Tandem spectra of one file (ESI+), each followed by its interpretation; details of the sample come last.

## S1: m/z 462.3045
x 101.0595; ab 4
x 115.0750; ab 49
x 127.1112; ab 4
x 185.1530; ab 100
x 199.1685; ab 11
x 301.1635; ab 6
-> Candidate ion formulas, none certain: C23H44NO8+, score 0.89. Assuming C23H44NO8+: fragments: 301.1635 C15H25O6+, 199.1685 C12H23O2+, 185.1530 C11H21O2+, 127.1112 C8H15O+, 115.0750 C6H11O2+, 101.0595 C5H9O2+. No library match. Retention time: 15.9 min.

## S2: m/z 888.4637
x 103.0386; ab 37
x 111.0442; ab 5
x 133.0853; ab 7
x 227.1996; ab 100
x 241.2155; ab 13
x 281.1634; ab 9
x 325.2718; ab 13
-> By mass alone: 133.0853 C6H13O3+, 111.0442 C6H7O2+, 103.0386 C4H7O3+. No confident formula. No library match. Retention time: 16.0 min.

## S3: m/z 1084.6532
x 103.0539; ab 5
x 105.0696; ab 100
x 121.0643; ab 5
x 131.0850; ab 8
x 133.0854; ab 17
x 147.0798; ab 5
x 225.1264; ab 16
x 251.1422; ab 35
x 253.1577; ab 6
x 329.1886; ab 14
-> By mass alone: 133.0854 C6H13O3+, 131.0850 C10H11+, 105.0696 C8H9+, 103.0539 C8H7+. No confident formula. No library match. Retention time: 16.1 min.

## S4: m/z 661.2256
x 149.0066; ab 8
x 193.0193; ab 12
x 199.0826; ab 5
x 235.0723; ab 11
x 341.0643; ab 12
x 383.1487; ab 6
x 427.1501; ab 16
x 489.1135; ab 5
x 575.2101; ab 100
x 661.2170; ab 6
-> Ion formula probably C36H37O12+. A better scan would help confirm this. Retention time: 16.2 min.

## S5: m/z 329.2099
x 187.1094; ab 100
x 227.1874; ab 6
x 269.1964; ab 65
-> The ion is C21H29O3+. A better scan would help confirm this. Some main peaks are unassigned, so the spectrum may be mixed. Retention time: 16.2 min.

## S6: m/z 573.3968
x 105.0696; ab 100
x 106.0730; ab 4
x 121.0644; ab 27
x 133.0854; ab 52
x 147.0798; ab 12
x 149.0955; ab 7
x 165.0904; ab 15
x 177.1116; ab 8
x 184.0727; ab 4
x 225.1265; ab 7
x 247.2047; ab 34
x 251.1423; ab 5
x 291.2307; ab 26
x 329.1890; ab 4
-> Tentatively CCCCCCCCCc1ccc(OCCOCCOCCOCCOCCOCCOCCOCCO)cc1 or a related isomer (C31H56O9, [M+H]+). Confidence 0.52. Retention time: 16.2 min.
Candidates for C31H56O9 [M+H]+, with the chance of each: CCCCCCCCCc1ccc(OCCOCCOCCOCCOCCOCCOCCOCCO)cc1: 0.31; CCCCCCC(C)(C)c1ccc(OCCOCCOCCOCCOCCOCCOCCOCCO)cc1: 0.03; CCC(C)CCC(CC)c1ccc(OCCOCCOCCOCCOCCOCCOCCOCCO)cc1: 0.03; something else: 0.63
Annotated peaks: 291.2307: C19H31O2+; 251.1423: C18H19O+; 247.2047: C17H27O+; 225.1265: C16H17O+; 165.0904: C10H13O2+; 149.0955: C10H13O+; 147.0798: C10H11O+; 121.0644: C8H9O+; 105.0696: C8H9+

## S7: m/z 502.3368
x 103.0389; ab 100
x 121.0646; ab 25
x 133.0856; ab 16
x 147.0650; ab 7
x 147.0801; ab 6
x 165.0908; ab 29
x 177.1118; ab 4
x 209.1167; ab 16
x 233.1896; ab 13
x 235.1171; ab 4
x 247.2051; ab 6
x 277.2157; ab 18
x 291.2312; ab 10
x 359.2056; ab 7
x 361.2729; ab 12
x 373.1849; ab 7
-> Tentatively CC(C)(C)CC(C)(C)c1ccc(OCCOCCOCCOCCOCCOCC(=O)O)cc1 or a related isomer (C26H44O8, [M+NH4]+). Likely class: Benzene and substituted derivatives. Confidence 0.53. Retention time: 16.2 min.
Candidates for C26H44O8 [M+NH4]+, with the chance of each: CC(C)(C)CC(C)(C)c1ccc(OCCOCCOCCOCCOCCOCC(=O)O)cc1: 0.39; CCCCCC(C)(C)c1ccc(OCCOCCOCCOCCOCCOCC(=O)O)cc1: 0.05; CCCCCCCCc1ccc(OCCOCCOCCOCCOCCOCC(=O)O)cc1: 0.04; something else: 0.52
Annotated peaks: 373.1849: C18H29O8+ (C8H19N lost); 361.2729: C23H37O3+ (C3H11NO5 lost); 359.2056: C18H31O7+ (C8H17NO lost); 291.2312: C19H31O2+; 277.2157: C18H29O2+; 247.2051: C17H27O+; 235.1171: C10H19O6+; 233.1896: C16H25O+; 209.1167: C12H17O3+; 177.1118: C8H17O4+; 165.0908: C10H13O2+; 147.0801: C10H11O+; 147.0650: C6H11O4+; 133.0856: C6H13O3+; 121.0646: C8H9O+; 103.0389: C4H7O3+

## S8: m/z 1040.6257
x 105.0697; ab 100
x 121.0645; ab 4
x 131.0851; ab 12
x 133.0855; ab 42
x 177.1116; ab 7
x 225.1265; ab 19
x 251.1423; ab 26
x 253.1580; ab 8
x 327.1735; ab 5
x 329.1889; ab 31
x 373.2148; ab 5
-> By mass alone: 133.0855 C6H13O3+, 131.0851 C10H11+, 105.0697 C8H9+. No confident formula. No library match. Retention time: 16.3 min.

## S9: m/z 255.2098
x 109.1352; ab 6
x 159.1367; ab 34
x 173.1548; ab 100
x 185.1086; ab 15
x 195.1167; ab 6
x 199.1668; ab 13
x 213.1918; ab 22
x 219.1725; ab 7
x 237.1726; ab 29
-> The ion is C19H27+. A better scan would help confirm this. Some main peaks are unassigned, so the spectrum may be mixed. Retention time: 16.3 min.

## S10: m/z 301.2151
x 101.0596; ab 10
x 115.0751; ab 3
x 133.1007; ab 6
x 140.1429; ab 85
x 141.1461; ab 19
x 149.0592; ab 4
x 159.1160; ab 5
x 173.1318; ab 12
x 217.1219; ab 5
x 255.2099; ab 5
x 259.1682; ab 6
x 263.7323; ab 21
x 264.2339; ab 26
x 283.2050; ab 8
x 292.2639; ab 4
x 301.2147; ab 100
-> Likely formula C20H28O2 ([M+H]+, ion C20H29O2+). Retention time: 16.4 min.

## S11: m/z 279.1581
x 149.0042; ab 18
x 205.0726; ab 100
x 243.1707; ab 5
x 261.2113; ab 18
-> The ion is C16H23O4+. A better scan would help confirm this. Some main peaks are unassigned, so the spectrum may be mixed. Retention time: 16.5 min.

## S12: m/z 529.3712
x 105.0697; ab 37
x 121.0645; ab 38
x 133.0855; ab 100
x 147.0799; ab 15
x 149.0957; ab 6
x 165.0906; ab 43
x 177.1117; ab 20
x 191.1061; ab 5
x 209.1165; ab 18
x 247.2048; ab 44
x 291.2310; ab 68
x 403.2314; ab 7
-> Tentatively CCCCCCCCCc1ccc(OCCOCCOCCOCCOCCOCCOCCO)cc1 or a related isomer (C29H52O8, [M+H]+). Confidence 0.50. Retention time: 16.7 min.
Candidates for C29H52O8 [M+H]+, with the chance of each: CCCCCCCCCc1ccc(OCCOCCOCCOCCOCCOCCOCCO)cc1: 0.38; CCCCCCC(C)(C)c1ccc(OCCOCCOCCOCCOCCOCCOCCO)cc1: 0.07; CCCCCCCCCc1ccccc1OCCOCCOCCOCCOCCOCCOCCO: 0.05; something else: 0.50
Annotated peaks: 403.2314: C20H35O8+ (C9H18 lost); 291.2310: C19H31O2+; 247.2048: C17H27O+; 209.1165: C12H17O3+; 191.1061: C12H15O2+; 165.0906: C10H13O2+; 149.0957: C10H13O+; 147.0799: C10H11O+; 121.0645: C8H9O+; 105.0697: C8H9+

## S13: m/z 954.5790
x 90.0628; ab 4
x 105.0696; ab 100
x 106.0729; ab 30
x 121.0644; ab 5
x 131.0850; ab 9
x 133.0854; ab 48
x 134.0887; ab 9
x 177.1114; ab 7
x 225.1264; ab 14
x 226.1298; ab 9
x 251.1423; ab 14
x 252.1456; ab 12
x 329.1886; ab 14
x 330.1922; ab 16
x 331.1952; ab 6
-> By mass alone: 133.0854 C6H13O3+, 131.0850 C10H11+, 121.0644 C8H9O+, 105.0696 C8H9+. No confident formula. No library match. Retention time: 16.9 min.

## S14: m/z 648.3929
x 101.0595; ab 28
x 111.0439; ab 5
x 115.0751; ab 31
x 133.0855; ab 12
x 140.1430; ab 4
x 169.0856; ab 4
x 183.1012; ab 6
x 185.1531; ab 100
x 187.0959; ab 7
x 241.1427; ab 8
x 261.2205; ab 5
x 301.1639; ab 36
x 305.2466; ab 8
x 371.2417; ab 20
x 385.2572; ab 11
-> Ion formula probably C32H58NO12+. Confidence 0.63. Retention time: 17.1 min.
Annotated peaks: 385.2572: C21H37O6+; 371.2417: C20H35O6+; 305.2466: C20H33O2+; 301.1639: C15H25O6+; 261.2205: C18H29O+; 241.1427: C13H21O4+; 187.0959: C9H15O4+; 185.1531: C11H21O2+; 183.1012: C10H15O3+; 169.0856: C9H13O3+; 133.0855: C6H13O3+; 115.0751: C6H11O2+; 111.0439: C6H7O2+; 101.0595: C5H9O2+

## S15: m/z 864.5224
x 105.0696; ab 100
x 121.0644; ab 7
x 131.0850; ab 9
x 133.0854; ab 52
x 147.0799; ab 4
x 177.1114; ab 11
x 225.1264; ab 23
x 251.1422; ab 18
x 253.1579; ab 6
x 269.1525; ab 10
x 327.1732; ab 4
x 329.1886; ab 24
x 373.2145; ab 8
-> By mass alone: 133.0854 C6H13O3+, 131.0850 C10H11+, 121.0644 C8H9O+, 105.0696 C8H9+. No confident formula. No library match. Retention time: 17.3 min.

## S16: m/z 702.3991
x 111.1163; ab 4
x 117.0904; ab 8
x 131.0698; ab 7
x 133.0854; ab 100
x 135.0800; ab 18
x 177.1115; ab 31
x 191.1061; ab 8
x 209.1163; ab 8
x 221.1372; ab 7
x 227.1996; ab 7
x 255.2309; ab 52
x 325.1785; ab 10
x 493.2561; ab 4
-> By mass alone: 135.0800 C9H11O+, 133.0854 C6H13O3+, 131.0698 C6H11O3+. Candidate ion formulas, none certain: C42H56NO8+, score 0.14. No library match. Retention time: 17.4 min.

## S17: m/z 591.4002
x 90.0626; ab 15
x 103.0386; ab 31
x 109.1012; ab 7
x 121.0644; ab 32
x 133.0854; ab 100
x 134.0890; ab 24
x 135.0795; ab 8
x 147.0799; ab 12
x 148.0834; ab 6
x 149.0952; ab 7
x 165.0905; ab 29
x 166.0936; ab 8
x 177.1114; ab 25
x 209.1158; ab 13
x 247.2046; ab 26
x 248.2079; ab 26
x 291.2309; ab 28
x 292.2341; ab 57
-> By mass alone: 133.0854 C6H13O3+, 121.0644 C8H9O+, 109.1012 C8H13+, 103.0386 C4H7O3+. No confident formula. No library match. Retention time: 17.5 min.

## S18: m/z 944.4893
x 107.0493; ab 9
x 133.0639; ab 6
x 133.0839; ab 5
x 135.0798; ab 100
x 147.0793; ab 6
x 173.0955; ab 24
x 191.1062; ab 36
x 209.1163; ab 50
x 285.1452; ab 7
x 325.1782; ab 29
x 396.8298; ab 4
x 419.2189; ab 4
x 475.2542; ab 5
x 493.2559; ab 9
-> Likely formula C57H66O11 ([M+NH4]+, ion C57H70NO11+). Confidence 0.83. Retention time: 17.6 min.
Candidates for C57H66O11 [M+NH4]+, with the chance of each: CC(C)(c1ccc(OCC(O)CO)cc1)c1ccc(OCC(O)COc2ccc(C(C)(C)c3ccc(OCC(O)COc4ccc(C(C)(C)c5ccc(OCC6CO6)cc5)cc4)cc3)cc2)cc1 (in silico): 0.16; something else: 0.84
Annotated peaks: 493.2559: C30H37O6+; 475.2542: C23H39O10+; 419.2189: C27H31O4+; 325.1782: C21H25O3+; 209.1163: C12H17O3+; 191.1062: C12H15O2+; 173.0955: C12H13O+; 147.0793: C10H11O+; 135.0798: C9H11O+; 133.0639: C9H9O+; 107.0493: C7H7O+

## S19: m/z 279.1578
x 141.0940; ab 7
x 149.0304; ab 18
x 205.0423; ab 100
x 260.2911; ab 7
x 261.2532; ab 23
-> The ion is C16H23O4+. A better scan would help confirm this. Some main peaks are unassigned, so the spectrum may be mixed. Retention time: 17.6 min.

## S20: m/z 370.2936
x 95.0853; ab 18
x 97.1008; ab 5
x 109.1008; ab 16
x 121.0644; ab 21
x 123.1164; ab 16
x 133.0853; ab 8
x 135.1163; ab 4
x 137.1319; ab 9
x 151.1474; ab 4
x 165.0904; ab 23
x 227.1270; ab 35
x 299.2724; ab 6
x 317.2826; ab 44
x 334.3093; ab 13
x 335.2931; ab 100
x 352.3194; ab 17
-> The ion is C21H40NO4+. Some main peaks are unassigned, so the spectrum may be mixed. Retention time: 17.6 min.

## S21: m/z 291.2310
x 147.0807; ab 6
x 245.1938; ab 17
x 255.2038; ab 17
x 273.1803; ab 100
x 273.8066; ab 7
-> The ion is C19H31O2+. A better scan would help confirm this. Some main peaks are unassigned, so the spectrum may be mixed. Retention time: 17.8 min.

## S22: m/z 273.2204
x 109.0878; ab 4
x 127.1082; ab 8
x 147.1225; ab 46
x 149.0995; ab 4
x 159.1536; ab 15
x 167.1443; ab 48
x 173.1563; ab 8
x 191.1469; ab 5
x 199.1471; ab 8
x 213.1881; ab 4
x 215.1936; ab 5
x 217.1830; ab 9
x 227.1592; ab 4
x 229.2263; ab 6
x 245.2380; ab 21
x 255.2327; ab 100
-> The ion is C19H29O+. A better scan would help confirm this. Some main peaks are unassigned, so the spectrum may be mixed. Retention time: 17.8 min.

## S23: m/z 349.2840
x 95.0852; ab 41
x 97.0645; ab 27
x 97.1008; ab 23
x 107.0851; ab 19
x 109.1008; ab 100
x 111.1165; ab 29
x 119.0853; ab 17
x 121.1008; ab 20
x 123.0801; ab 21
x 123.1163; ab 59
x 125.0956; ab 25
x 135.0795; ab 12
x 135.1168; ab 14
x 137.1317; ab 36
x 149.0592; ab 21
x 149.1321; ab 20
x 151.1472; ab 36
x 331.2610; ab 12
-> By mass alone: 151.1472 C11H19+, 149.1321 C11H17+, 137.1317 C10H17+, 135.1168 C10H15+, 125.0956 C8H13O+, 123.1163 C9H15+, 123.0801 C8H11O+, 121.1008 C9H13+, 119.0853 C9H11+, 111.1165 C8H15+, 109.1008 C8H13+, 107.0851 C8H11+, 97.1008 C7H13+, 97.0645 C6H9O+, 95.0852 C7H11+. No confident formula. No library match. Retention time: 17.9 min.

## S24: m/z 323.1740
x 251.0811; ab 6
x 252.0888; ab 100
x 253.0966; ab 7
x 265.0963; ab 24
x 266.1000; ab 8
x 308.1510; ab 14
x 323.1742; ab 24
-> Tentatively 1-(methylamino)-4-(pentylamino)anthracene-9,10-dione, CCCCCNc1ccc(NC)c2c1C(=O)c1ccccc1C2=O or a related isomer (C20H22N2O2, [M+H]+). Likely class: Anthracenes. Confidence 0.52. Retention time: 18.2 min.
Annotated peaks: 323.1742: C20H23N2O2+ precursor; 308.1510: C19H20N2O2+•; 265.0963: C16H13N2O2+ (C4H10 lost); 253.0966: C15H13N2O2+ (C5H10 lost); 252.0888: C15H12N2O2+•; 251.0811: C15H11N2O2+ (C5H12 lost)

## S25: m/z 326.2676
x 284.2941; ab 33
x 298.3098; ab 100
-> Ion formula probably C19H36NO3+. A better scan would help confirm this. Retention time: 18.3 min.

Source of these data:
Sample origin: Homo sapiens
Mass spectrometer: LTQ Orbitrap Velos
Sample: method: lipidomics LC-MS/MS, HSST3 column, positive mode; treatment: icMERS-CoV infection; material: primary lung fibroblasts; time: 0 h
Study: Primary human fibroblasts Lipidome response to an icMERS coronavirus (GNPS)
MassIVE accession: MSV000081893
